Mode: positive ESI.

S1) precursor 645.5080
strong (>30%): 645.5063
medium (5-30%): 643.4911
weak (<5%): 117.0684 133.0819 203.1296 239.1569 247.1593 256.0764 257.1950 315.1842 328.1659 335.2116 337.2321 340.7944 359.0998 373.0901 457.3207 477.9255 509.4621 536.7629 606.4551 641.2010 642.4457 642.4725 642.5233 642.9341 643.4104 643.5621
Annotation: Tentative composition C40H69O6+. A better scan would help confirm this. Retention time: 12.6 min.

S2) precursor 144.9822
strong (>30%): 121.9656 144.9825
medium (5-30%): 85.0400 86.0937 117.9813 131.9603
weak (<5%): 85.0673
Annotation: Likely inorganic or metal-containing ion. Confidence 0.80. Retention time: 12.5 min.

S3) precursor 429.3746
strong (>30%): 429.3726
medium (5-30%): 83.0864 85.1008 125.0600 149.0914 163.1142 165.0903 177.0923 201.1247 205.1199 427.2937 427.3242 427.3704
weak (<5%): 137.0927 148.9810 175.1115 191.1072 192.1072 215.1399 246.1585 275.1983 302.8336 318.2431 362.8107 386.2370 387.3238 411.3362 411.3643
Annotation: Tentative composition C29H49O2+. Retention time: 12.7 min.

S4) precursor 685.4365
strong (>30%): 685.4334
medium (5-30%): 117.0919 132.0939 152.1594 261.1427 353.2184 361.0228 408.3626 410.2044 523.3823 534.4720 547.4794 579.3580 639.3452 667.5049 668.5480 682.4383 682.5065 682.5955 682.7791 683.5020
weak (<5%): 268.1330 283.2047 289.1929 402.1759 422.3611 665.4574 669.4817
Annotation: Ion formula C42H63NaO4P+; adduct and structure open. Another ion of the same compound would help confirm this. Retention time: 12.3 min.

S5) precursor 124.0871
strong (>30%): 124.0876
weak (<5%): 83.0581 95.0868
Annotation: Ion formula C6H10N3+; adduct and structure open. A better scan would help confirm this. Retention time: 12.5 min.

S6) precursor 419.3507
strong (>30%): 153.0556 [C8H9O3+] 419.3490 [precursor]
weak (<5%): 82.9432 141.0565 149.0302 154.0631 179.0645 205.0802 211.1253 265.1877 312.1217 335.1508 343.1934 349.2756 [C22H37O3+ (C5H10 lost)] 374.1406 390.1953 395.3091 399.1520 400.3195 417.2441 417.3040 417.3565 417.7676
Annotation: Ion C27H47O3+, likely [M+H]+ of C27H46O3; structure open. A better scan would help confirm this. Confidence 0.78. Retention time: 12.5 min.

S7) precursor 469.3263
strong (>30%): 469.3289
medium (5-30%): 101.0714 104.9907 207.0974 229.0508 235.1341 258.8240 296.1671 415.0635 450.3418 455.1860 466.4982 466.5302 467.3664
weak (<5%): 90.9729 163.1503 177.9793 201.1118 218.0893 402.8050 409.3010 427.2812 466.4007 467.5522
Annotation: Neutral losses: C3H6 to 427.2812. Low-mass fragments fit 101.0714 C4H9N2O+. No confident formula. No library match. Retention time: 12.6 min.

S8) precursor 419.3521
strong (>30%): 153.0551 [C8H9O3+] 419.3508 [precursor]
medium (5-30%): 141.0529 [C7H9O3+] 154.0593 265.9061
weak (<5%): 95.0827 132.9890 149.0197 181.0858 195.0533 225.0176 235.1530 247.1663 261.8282 265.1403 274.0416 315.1959 332.1147 357.2368 404.3510 417.1767 417.2654 417.3113
Annotation: Tentative composition C27H47O3+. A better scan would help confirm this. Confidence 0.71. Retention time: 12.4 min.

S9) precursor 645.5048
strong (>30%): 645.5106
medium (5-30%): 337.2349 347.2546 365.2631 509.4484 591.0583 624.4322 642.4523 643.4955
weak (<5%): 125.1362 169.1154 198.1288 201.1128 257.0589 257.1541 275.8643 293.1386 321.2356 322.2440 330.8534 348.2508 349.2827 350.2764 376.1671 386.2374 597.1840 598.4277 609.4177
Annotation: Tentative composition C40H69O6+. A better scan would help confirm this. Retention time: 12.2 min.

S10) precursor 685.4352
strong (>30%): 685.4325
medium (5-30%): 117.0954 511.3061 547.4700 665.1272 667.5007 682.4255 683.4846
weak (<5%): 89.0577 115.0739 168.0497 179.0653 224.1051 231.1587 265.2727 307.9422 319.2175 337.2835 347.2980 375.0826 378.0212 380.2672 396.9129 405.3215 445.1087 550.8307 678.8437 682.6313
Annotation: Ion formula C42H63NaO4P+; adduct and structure open. Another ion of the same compound would help confirm this. Retention time: 12.2 min.

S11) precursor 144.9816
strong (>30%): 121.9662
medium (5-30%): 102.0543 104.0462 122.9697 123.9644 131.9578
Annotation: Likely inorganic or metal-containing ion. Confidence 0.80. Retention time: 12.6 min.

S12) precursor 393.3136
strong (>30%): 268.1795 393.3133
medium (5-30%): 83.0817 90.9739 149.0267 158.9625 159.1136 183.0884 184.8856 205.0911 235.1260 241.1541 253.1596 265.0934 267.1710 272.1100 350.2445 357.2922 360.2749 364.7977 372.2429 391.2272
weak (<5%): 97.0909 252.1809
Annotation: Tentative composition C28H41O+. A better scan would help confirm this. Retention time: 12.5 min.

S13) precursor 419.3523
strong (>30%): 153.0558 [C8H9O3+] 419.3521 [precursor]
weak (<5%): 99.0420 125.0607 [C7H9O2+] 127.1511 135.0807 145.0117 149.0236 155.0560 167.0295 203.0355 226.9501 265.1872 284.1460 333.8329 349.2770 364.2999 389.8418 417.2849 417.3297
Annotation: Tentative composition C27H47O3+. Confidence 0.61. Retention time: 12.5 min.
Chance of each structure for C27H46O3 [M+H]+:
  methyl 4-nonadecoxybenzoate, CCCCCCCCCCCCCCCCCCCOc1ccc(C(=O)OC)cc1, p=0.13
  not listed, p=0.87

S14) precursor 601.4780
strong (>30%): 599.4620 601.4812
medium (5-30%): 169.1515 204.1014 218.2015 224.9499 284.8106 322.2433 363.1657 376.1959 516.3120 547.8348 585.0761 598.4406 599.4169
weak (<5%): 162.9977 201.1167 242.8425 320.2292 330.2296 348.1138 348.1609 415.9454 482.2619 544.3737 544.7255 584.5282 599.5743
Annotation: Tentative composition C38H65O5+. A better scan would help confirm this. Retention time: 12.4 min.

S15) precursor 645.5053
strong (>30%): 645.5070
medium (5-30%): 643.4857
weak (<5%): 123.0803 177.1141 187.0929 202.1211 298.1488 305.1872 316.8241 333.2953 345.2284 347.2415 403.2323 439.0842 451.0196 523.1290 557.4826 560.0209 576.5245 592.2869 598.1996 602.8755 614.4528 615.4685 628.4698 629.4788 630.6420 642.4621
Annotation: Tentative composition C40H69O6+. A better scan would help confirm this. Retention time: 12.6 min.

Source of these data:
Organism or sample type: Mus musculus
Instrument: maXis
Preparation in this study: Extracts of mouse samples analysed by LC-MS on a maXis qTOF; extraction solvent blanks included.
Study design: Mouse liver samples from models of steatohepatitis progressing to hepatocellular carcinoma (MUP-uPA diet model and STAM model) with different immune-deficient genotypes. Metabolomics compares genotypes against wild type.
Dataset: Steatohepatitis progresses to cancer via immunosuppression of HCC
